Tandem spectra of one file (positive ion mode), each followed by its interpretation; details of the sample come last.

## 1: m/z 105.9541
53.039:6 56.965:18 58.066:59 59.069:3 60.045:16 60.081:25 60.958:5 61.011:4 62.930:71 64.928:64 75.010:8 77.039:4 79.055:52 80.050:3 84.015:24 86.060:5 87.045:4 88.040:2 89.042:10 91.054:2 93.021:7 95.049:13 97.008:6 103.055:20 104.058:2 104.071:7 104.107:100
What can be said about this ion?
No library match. No confident formula. Eluted at 43 s.

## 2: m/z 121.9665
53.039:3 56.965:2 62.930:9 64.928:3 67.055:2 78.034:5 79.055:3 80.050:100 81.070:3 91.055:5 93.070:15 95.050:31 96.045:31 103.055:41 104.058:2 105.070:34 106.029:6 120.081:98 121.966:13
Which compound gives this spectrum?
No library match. No confident formula. Eluted at 44 s.

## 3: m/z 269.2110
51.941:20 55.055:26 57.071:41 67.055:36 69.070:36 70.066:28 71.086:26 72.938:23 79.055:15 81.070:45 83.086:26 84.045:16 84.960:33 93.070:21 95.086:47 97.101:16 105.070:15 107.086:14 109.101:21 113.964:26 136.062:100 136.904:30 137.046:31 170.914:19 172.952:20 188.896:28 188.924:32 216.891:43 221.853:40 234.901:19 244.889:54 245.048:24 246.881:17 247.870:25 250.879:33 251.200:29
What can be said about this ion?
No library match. No confident formula. Neutral losses: H2O to 251.200. Small ions: 109.101 C8H13+, 107.086 C8H11+, 97.101 C7H13+, 95.086 C7H11+, 93.070 C7H9+, 83.086 C6H11+, 81.070 C6H9+, 79.055 C6H7+, 71.086 C5H11+, 69.070 C5H9+, 67.055 C5H7+, 57.071 C4H9+, 55.055 C4H7+. Eluted at 45 s.

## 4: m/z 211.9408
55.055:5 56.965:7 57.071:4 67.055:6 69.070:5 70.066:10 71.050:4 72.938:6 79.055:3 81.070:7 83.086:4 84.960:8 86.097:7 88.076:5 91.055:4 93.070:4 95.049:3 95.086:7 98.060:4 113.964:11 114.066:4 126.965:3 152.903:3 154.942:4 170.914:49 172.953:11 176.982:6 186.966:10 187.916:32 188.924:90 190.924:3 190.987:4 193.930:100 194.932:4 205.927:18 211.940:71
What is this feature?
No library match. No confident formula. Neutral losses: H2O to 193.930, H3PO4 to 113.964. Eluted at 45 s.

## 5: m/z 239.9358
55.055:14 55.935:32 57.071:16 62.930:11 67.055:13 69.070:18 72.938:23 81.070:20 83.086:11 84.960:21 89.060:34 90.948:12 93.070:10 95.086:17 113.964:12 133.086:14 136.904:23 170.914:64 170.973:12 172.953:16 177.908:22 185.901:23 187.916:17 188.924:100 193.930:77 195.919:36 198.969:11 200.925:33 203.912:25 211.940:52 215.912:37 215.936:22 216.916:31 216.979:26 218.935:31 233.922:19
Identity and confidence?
Reads as inorganic or metal-containing ion. Confidence 0.80. Eluted at 45 s.

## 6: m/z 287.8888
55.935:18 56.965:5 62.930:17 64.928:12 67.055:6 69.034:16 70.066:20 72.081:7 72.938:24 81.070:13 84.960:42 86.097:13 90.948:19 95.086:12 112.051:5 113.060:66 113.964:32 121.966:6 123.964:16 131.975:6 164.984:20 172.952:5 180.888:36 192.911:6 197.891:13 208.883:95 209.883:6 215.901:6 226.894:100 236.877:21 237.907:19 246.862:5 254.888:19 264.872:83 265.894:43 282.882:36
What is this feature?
Reads as inorganic or metal-containing ion. Confidence 0.80. Eluted at 46 s.

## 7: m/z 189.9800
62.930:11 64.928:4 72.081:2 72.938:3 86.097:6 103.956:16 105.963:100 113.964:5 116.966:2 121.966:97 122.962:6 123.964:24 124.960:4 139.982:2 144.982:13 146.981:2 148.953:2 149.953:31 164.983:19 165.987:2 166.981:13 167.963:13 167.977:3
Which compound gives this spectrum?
Reads as inorganic or metal-containing ion. Confidence 0.80. Eluted at 47 s.

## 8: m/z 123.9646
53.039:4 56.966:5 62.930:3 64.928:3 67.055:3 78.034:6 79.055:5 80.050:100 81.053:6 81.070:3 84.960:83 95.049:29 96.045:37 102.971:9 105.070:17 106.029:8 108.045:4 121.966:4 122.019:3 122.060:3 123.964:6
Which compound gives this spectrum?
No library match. No confident formula. Eluted at 48 s.

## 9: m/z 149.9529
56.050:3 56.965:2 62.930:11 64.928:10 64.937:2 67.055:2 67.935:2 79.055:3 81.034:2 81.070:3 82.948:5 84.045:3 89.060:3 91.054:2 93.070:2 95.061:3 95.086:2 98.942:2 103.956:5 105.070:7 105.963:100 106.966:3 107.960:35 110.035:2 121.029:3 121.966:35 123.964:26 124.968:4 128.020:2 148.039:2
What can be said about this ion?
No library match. No confident formula. Neutral losses: CO2 to 105.963. Eluted at 50 s.

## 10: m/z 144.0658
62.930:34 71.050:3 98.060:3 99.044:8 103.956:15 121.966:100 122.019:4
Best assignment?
The ion is C6H10NO3+. A better scan would help confirm this. Some main peaks are unassigned, so the spectrum may be mixed. Eluted at 52 s.

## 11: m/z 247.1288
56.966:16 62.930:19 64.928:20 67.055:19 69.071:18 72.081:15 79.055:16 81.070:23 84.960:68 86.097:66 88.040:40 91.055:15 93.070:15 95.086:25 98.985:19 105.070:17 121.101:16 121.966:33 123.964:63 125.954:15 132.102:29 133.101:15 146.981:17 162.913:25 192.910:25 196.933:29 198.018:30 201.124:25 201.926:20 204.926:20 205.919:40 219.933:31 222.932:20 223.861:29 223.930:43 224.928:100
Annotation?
The ion is C10H19N2O5+. A better scan would help confirm this. Some main peaks are unassigned, so the spectrum may be mixed. Eluted at 53 s.

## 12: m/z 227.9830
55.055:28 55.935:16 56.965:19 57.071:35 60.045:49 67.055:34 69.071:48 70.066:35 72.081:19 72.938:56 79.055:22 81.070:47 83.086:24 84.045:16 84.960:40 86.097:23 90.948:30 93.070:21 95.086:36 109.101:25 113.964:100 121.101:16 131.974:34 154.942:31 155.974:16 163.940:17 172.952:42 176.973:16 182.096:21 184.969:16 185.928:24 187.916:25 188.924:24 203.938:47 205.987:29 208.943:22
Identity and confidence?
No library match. No confident formula. Small ions: 60.045 C2H6NO+. Eluted at 56 s.

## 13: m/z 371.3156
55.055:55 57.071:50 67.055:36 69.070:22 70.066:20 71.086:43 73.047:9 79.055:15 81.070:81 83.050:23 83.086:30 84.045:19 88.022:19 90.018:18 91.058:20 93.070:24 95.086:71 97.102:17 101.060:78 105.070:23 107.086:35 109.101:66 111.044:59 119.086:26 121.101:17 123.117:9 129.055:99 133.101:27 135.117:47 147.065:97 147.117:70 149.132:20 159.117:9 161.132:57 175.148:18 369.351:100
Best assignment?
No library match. No confident formula. Small ions: 161.132 C12H17+, 159.117 C12H15+, 149.132 C11H17+, 147.117 C11H15+, 135.117 C10H15+, 133.101 C10H13+, 123.117 C9H15+, 121.101 C9H13+, 119.086 C9H11+, 109.101 C8H13+, 107.086 C8H11+, 105.070 C8H9+, 97.102 C7H13+, 95.086 C7H11+, 93.070 C7H9+, 84.045 C4H6NO+, 83.086 C6H11+, 83.050 C5H7O+, 81.070 C6H9+, 79.055 C6H7+, 71.086 C5H11+, 70.066 C4H8N+, 69.070 C5H9+, 67.055 C5H7+, 57.071 C4H9+, 55.055 C4H7+. Often a marker: 84.045 (glutamate or glutamine fragment), 70.066 (proline immonium); isomers are possible. Eluted at 58 s.

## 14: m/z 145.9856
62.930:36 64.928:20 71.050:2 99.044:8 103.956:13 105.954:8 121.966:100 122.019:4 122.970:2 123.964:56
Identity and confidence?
Reads as inorganic or metal-containing ion. Confidence 0.80. Eluted at 62 s.

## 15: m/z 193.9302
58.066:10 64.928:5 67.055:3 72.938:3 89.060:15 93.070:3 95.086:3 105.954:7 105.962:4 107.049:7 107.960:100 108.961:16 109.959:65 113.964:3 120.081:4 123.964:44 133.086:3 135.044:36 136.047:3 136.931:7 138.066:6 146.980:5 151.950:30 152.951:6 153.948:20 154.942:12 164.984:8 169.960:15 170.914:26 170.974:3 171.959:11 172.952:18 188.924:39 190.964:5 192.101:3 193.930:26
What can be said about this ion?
Reads as inorganic or metal-containing ion. Confidence 0.80. Eluted at 66 s.

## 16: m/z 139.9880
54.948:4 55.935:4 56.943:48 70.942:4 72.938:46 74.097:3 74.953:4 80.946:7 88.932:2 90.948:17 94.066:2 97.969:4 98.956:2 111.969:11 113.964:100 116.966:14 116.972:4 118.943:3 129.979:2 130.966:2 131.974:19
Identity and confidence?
Reads as inorganic or metal-containing ion. Confidence 0.80. Eluted at 67 s.

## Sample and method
Instrument: Q Exactive Plus
Method: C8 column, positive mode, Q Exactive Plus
Run type: pooled QC
Project: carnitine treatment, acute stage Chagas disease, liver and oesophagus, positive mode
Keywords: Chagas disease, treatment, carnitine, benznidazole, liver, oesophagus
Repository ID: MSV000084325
